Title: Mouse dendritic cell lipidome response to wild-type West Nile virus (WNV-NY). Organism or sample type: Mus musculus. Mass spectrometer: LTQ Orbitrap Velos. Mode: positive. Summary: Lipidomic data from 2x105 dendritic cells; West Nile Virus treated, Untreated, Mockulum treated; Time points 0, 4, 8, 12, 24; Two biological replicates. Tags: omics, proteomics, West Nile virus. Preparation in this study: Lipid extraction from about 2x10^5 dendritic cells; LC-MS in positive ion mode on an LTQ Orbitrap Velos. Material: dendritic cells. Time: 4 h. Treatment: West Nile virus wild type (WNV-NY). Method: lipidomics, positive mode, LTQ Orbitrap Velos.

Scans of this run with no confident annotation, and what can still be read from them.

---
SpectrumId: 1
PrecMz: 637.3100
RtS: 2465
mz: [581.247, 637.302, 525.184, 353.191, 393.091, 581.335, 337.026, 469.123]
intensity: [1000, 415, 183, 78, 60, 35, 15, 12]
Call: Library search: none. Ranked ion formulas (unconfirmed): C33H51O8P2+ (score 0.09, explains 100%). Neutral losses: C4H8 to 581.247.

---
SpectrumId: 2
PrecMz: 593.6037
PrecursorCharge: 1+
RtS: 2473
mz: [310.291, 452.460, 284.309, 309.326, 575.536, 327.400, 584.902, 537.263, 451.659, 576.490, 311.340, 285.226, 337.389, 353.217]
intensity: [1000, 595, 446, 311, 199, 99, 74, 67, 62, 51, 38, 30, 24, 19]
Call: [M+H]+ of C38H76N2O2; a weak lead is CCCCCCCCCCCCCCCCCC(=O)NCCNC(=O)CCCCCCCCCCCCCCCCC or something close to it. This scan alone may not settle the call.
Structure candidates for C38H76N2O2 [M+H]+, most likely first: CCCCCCCCCCCCCCCCCC(=O)NCCNC(=O)CCCCCCCCCCCCCCCCC 61%; something else 39%

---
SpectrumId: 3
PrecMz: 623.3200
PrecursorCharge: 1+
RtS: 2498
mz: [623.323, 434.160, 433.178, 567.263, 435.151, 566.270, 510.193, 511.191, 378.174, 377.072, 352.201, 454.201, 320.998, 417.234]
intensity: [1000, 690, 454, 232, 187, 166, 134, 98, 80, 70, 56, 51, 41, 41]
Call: Best ion formula, uncertain: C33H51O7P2+. The selected precursor is its M+2 isotope peak.

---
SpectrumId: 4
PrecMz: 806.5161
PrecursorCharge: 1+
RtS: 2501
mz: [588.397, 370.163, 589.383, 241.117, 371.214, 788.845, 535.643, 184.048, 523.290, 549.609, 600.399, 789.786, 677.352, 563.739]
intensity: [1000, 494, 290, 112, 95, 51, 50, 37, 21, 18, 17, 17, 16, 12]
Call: Ion C48H69N3NaO6+, likely [M+Na]+ of C48H69N3O6; structure open. This scan alone may not settle the call.
Structure candidates for C48H69N3O6 [M+Na]+, most likely first: Irganox 3114, CC(C)(C)c1cc(Cn2c(=O)n(Cc3cc(C(C)(C)C)c(O)c(C(C)(C)C)c3)c(=O)n(Cc3cc(C(C)(C)C)c(O)c(C(C)(C)C)c3)c2=O)cc(C(C)(C)C)c1O 30%; something else 70%
Fragment ions: 241.117 = C9H18N2NaO4+

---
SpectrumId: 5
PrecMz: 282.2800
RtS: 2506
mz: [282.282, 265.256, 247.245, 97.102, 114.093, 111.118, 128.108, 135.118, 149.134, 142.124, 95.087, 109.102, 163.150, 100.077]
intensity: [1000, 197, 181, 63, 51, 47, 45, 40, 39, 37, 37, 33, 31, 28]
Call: A weak lead: FA 18:1 amide, C18H35NO, [M+H]+.
Fragment ions: 95.087 = C7H11+; 97.102 = C7H13+; 100.077 = C5H10NO+; 109.102 = C8H13+; 111.118 = C8H15+; 114.093 = C6H12NO+; 128.108 = C7H14NO+; 135.118 = C10H15+; 142.124 = C8H16NO+; 149.134 = C11H17+; 247.245 = C18H31+ loss of H2O + NH3; 265.256 = C18H33O+ loss of NH3; 282.282 = C18H36NO+ precursor

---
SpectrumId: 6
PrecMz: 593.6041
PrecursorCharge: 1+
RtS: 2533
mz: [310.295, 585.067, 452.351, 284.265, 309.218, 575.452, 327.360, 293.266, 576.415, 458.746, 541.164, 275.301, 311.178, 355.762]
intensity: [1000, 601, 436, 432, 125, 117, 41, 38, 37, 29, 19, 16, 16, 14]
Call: Best ion formula, uncertain: C38H77N2O2+. This scan alone may not settle the call. Much of the strong signal is not assigned to this ion.

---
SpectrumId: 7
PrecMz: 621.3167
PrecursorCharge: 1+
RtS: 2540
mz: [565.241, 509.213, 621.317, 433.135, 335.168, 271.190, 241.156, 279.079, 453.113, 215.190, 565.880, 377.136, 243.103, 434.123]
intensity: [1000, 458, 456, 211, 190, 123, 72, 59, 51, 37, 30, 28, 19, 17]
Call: The ion is C33H51O7P2+. This scan alone may not settle the call. Much of the strong signal is not assigned to this ion.

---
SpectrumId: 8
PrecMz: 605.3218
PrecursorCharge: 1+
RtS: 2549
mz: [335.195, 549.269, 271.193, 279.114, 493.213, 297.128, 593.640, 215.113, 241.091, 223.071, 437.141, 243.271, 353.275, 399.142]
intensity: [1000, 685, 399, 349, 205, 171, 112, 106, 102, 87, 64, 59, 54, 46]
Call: The ion is C33H51O6P2+. This scan alone may not settle the call.

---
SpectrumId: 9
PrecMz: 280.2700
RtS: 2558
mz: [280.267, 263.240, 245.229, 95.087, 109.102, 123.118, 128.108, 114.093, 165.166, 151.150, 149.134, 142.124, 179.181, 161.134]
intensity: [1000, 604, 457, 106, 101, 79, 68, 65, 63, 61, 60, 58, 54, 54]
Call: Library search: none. Formula: undetermined.

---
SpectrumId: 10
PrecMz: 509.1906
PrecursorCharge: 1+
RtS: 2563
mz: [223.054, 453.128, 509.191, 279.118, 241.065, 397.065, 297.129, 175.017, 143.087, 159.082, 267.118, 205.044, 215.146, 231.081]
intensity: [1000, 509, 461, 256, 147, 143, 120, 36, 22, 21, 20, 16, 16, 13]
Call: Likely metal adduct ion.

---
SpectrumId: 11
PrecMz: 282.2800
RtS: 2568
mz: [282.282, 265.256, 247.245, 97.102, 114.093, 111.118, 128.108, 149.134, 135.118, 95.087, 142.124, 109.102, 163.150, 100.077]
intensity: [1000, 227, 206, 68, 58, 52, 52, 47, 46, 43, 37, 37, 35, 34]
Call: A weak lead: FA 18:1 amide, C18H35NO, [M+H]+.
Fragment ions: 95.087 = C7H11+; 97.102 = C7H13+; 100.077 = C5H10NO+; 109.102 = C8H13+; 111.118 = C8H15+; 114.093 = C6H12NO+; 128.108 = C7H14NO+; 135.118 = C10H15+; 142.124 = C8H16NO+; 149.134 = C11H17+; 247.245 = C18H31+ loss of H2O + NH3; 265.256 = C18H33O+ loss of NH3; 282.282 = C18H36NO+ precursor

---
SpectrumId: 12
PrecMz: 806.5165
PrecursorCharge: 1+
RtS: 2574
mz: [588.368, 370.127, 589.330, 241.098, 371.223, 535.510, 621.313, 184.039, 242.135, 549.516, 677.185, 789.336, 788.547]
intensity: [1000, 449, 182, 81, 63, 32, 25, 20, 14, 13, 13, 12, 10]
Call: Ion C48H69N3NaO6+, likely [M+Na]+ of C48H69N3O6; structure open. Class: Benzene and substituted derivatives. This scan alone may not settle the call.
Structure candidates for C48H69N3O6 [M+Na]+, most likely first: Irganox 3114, CC(C)(C)c1cc(Cn2c(=O)n(Cc3cc(C(C)(C)C)c(O)c(C(C)(C)C)c3)c(=O)n(Cc3cc(C(C)(C)C)c(O)c(C(C)(C)C)c3)c2=O)cc(C(C)(C)C)c1O 30%; something else 70%

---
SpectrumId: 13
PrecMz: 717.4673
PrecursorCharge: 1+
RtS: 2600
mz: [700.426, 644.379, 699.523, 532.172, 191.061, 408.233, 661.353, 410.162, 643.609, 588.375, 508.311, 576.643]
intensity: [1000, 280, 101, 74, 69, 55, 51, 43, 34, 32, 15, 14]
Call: Best ion formula, uncertain: C42H61N4O6+. This ion alone may not settle the call.

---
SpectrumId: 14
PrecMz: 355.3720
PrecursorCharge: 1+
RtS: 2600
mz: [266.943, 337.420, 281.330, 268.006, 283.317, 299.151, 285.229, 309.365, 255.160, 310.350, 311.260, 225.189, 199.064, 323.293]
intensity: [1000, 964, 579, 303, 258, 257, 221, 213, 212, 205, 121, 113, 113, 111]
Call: Likely siloxane background ion. This scan alone may not settle the call.

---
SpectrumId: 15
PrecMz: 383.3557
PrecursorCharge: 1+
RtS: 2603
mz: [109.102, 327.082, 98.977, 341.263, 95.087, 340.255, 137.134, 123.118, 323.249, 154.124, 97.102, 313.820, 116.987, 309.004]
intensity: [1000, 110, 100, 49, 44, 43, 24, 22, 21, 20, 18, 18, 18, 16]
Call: Best ion formula, uncertain: C24H47O3+. This scan alone may not settle the call.
Fragment ions: 95.087 = C7H11+; 109.102 = C8H13+

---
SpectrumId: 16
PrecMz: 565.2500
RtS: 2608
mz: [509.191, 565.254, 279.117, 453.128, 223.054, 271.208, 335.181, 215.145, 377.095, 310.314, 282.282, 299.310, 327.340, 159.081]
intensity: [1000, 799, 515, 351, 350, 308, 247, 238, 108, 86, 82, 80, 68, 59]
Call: Best ion formula, uncertain: C29H43O7P2+.
Fragment ions: 159.081 = C11H11O+; 215.145 = C15H19O+; 271.208 = C19H27O+; 377.095 = C15H23O7P2+; 453.128 = C21H27O7P2+; 509.191 = C25H35O7P2+ loss of C4H8; 565.254 = C29H43O7P2+ precursor

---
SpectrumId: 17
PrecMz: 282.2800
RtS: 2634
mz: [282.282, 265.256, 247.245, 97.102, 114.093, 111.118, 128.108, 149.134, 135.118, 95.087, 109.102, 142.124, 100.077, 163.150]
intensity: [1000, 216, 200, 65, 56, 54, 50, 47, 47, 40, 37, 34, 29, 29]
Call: A weak lead: FA 18:1 amide, C18H35NO, [M+H]+.
Fragment ions: 95.087 = C7H11+; 97.102 = C7H13+; 100.077 = C5H10NO+; 109.102 = C8H13+; 111.118 = C8H15+; 114.093 = C6H12NO+; 128.108 = C7H14NO+; 135.118 = C10H15+; 142.124 = C8H16NO+; 149.134 = C11H17+; 247.245 = C18H31+ loss of H2O + NH3; 265.256 = C18H33O+ loss of NH3; 282.282 = C18H36NO+ precursor

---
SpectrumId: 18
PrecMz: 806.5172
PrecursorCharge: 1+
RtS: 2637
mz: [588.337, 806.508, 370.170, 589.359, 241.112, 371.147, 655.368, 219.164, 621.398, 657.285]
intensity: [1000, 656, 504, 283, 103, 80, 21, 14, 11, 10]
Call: Ion C48H69N3NaO6+, likely [M+Na]+ of C48H69N3O6; structure open. Class: Benzene and substituted derivatives. This scan alone may not settle the call.
Structure candidates for C48H69N3O6 [M+Na]+, most likely first: Irganox 3114, CC(C)(C)c1cc(Cn2c(=O)n(Cc3cc(C(C)(C)C)c(O)c(C(C)(C)C)c3)c(=O)n(Cc3cc(C(C)(C)C)c(O)c(C(C)(C)C)c3)c2=O)cc(C(C)(C)C)c1O 30%; something else 70%

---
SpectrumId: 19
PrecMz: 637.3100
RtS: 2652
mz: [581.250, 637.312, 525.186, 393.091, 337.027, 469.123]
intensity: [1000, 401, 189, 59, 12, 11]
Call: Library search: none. Ranked ion formulas (unconfirmed): C29H49O15+ (score 0.33, explains 100%). Neutral losses: C4H8 to 581.250.

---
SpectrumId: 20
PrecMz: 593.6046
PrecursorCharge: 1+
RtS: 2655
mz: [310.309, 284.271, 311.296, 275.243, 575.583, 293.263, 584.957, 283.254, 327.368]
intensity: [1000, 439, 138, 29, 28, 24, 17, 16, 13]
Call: Best ion formula, uncertain: C38H77N2O2+.

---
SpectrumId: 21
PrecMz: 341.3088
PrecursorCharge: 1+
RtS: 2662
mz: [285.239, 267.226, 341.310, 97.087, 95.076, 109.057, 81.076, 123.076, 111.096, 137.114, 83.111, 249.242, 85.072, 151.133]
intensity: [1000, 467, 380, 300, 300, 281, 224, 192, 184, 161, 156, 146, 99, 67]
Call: Best ion formula, uncertain: C21H41O3+. This scan alone may not settle the call. Much of the strong signal is not assigned to this ion.

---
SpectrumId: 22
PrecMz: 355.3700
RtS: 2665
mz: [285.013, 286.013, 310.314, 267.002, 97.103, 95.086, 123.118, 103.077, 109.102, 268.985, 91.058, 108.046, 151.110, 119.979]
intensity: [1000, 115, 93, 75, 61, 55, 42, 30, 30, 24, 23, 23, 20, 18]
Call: Likely siloxane background ion.

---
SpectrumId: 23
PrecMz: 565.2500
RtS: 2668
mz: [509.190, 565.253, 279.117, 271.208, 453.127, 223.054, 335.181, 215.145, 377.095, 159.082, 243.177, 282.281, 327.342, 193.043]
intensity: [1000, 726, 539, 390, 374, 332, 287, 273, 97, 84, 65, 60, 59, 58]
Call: Best ion formula, uncertain: C29H43O7P2+.
Fragment ions: 159.082 = C11H11O+; 215.145 = C15H19O+; 243.177 = C17H23O+; 271.208 = C19H27O+; 377.095 = C15H23O7P2+; 453.127 = C21H27O7P2+; 509.190 = C25H35O7P2+ loss of C4H8; 565.253 = C29H43O7P2+ precursor

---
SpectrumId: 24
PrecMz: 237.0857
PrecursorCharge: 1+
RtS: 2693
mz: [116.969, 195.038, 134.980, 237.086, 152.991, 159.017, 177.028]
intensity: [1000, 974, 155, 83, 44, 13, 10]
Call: Likely calcium adduct ion: CaC8H21O3S+.

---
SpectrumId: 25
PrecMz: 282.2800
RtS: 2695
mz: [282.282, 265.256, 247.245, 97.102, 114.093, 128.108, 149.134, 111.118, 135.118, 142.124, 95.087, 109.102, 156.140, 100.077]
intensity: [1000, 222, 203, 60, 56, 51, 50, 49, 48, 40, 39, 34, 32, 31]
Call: A weak lead: FA 18:1 amide, C18H35NO, [M+H]+.
Fragment ions: 95.087 = C7H11+; 97.102 = C7H13+; 100.077 = C5H10NO+; 109.102 = C8H13+; 111.118 = C8H15+; 114.093 = C6H12NO+; 128.108 = C7H14NO+; 135.118 = C10H15+; 142.124 = C8H16NO+; 149.134 = C11H17+; 156.140 = C9H18NO+; 247.245 = C18H31+ loss of H2O + NH3; 265.256 = C18H33O+ loss of NH3; 282.282 = C18H36NO+ precursor

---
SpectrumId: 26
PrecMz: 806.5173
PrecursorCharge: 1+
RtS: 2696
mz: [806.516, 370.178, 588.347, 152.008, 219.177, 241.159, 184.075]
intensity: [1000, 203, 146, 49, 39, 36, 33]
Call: [M+Na]+ of C48H69N3O6; a weak lead is CC(C)Cc1cc(Cn2c(=O)n(Cc3cc(CC(C)C)c(O)c(C(C)(C)C)c3)c(=O)n(Cc3cc(CC(C)C)c(O)c(C(C)(C)C)c3)c2=O)cc(C(C)(C)C)c1O or something close to it. Class: Benzene and substituted derivatives.
Structure candidates for C48H69N3O6 [M+Na]+, most likely first: Irganox 3114, CC(C)(C)c1cc(Cn2c(=O)n(Cc3cc(C(C)(C)C)c(O)c(C(C)(C)C)c3)c(=O)n(Cc3cc(C(C)(C)C)c(O)c(C(C)(C)C)c3)c2=O)cc(C(C)(C)C)c1O 30%; CC(C)Cc1cc(Cn2c(=O)n(Cc3cc(CC(C)C)c(O)c(C(C)(C)C)c3)c(=O)n(Cc3cc(CC(C)C)c(O)c(C(C)(C)C)c3)c2=O)cc(C(C)(C)C)c1O 3%; something else 67%
Fragment ions: 152.008 = C3H3N3NaO3+; 806.516 = C48H69N3NaO6+ precursor

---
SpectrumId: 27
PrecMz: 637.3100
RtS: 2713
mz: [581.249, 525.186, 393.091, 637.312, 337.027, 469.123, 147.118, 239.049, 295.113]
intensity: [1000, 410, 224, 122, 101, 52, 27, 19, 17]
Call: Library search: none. Ranked ion formulas (unconfirmed): C29H49O15+ (score 0.42, explains 100%). Neutral losses: C4H8 to 581.249.

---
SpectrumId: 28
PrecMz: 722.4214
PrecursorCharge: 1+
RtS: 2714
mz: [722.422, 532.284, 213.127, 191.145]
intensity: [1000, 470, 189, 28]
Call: Ion C42H57N3NaO6+, likely [M+Na]+ of C42H57N3O6; structure open.
Structure candidates for C42H57N3O6 [M+Na]+, most likely first: Antioxidant TH-1790, Cc1cc(C(C)(C)C)c(O)c(C)c1Cn1c(=O)n(Cc2c(C)cc(C(C)(C)C)c(O)c2C)c(=O)n(Cc2c(C)cc(C(C)(C)C)c(O)c2C)c1=O 30%; CCc1cc(Cn2c(=O)n(Cc3cc(CC)c(O)c(C(C)(C)C)c3)c(=O)n(Cc3cc(CC)c(O)c(C(C)(C)C)c3)c2=O)cc(C(C)(C)C)c1O 4%; CC(C)c1cc(Cn2c(=O)n(Cc3cc(C(C)C)c(O)c(C(C)C)c3)c(=O)n(Cc3cc(C(C)C)c(O)c(C(C)C)c3)c2=O)cc(C(C)C)c1O 4%; something else 62%

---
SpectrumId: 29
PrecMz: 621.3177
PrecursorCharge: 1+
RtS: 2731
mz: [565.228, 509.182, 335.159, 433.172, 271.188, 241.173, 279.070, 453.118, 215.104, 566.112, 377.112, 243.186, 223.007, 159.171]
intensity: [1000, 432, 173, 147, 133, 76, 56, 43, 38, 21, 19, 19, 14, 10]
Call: The ion is C33H51O7P2+. This scan alone may not settle the call.
